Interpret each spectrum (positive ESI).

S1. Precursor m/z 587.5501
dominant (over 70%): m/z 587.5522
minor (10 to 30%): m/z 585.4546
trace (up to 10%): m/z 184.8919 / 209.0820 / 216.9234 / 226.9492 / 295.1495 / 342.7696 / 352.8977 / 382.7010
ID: Ion formula C36H72N2NaO2+; adduct and structure open. Another ion of the same compound would help confirm this. Retention 7.4 min.

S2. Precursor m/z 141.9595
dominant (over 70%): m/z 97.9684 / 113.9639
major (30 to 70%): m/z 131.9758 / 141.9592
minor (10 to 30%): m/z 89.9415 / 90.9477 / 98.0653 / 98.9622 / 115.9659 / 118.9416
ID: Reads as inorganic or metal-containing ion. Retention 7.6 min.

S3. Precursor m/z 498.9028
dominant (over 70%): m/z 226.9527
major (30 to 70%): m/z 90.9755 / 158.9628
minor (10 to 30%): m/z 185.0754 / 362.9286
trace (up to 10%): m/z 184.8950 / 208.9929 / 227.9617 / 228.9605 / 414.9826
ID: Reads as inorganic or metal-containing ion. Retention 7.5 min.

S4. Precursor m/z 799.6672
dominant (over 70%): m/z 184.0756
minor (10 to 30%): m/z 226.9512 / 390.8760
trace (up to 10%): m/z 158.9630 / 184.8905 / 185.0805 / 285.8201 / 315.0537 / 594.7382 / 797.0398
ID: Probably SM 41:2;O2, C46H91N2O6P, as [M+H]+. Retention 7.4 min.
Assigned peaks: 184.0756 = C12H10NO+

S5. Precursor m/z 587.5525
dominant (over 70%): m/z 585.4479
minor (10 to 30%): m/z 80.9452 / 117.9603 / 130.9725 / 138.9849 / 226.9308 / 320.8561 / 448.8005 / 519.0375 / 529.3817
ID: Ion formula C36H72N2NaO2+; adduct and structure open. Another ion of the same compound would help confirm this. Retention 7.4 min.

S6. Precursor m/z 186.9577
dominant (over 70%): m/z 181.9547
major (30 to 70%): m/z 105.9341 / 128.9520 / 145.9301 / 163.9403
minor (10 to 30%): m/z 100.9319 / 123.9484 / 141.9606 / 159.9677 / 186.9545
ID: Reads as inorganic or metal-containing ion. Retention 7.6 min.

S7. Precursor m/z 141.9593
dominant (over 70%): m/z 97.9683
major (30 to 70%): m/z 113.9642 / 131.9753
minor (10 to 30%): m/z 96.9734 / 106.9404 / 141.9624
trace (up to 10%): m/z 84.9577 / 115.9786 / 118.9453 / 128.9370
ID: Reads as inorganic or metal-containing ion. Retention 7.6 min.

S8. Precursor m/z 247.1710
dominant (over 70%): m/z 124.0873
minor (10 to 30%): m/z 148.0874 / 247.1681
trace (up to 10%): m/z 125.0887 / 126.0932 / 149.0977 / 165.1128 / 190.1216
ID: Best ion formula, uncertain: C16H23O2+. This scan alone may not settle the call. Retention 7.4 min.

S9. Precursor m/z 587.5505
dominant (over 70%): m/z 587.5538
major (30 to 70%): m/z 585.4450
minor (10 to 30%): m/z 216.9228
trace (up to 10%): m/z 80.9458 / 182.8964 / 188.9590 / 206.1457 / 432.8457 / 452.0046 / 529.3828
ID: Ion formula C36H72N2NaO2+; adduct and structure open. Another ion of the same compound would help confirm this. Retention 7.4 min.

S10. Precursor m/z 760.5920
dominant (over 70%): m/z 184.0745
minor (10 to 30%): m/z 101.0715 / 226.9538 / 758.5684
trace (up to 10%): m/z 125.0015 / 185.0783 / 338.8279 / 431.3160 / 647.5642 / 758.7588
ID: Probably PC 34:1, C42H82NO8P, as [M+H]+. Retention 7.4 min.
Assigned peaks: 125.0015 = C2H6O4P+; 647.5642 = C41H75O5+

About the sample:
Organism: Homo sapiens
Acquired on: maXis
Study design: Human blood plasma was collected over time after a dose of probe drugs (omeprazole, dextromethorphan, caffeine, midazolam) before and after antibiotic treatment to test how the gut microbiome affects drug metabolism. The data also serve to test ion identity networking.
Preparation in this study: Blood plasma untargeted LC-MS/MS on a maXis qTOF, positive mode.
Sample metadata: time: 300 min after dosing; treatment: probe drugs (omeprazole, dextromethorphan, caffeine, midazolam); clinical group: before antibiotics; material: blood plasma; method: LC-MS/MS positive mode maXis
Dataset: INN - Drug Metabolism Blood
MassIVE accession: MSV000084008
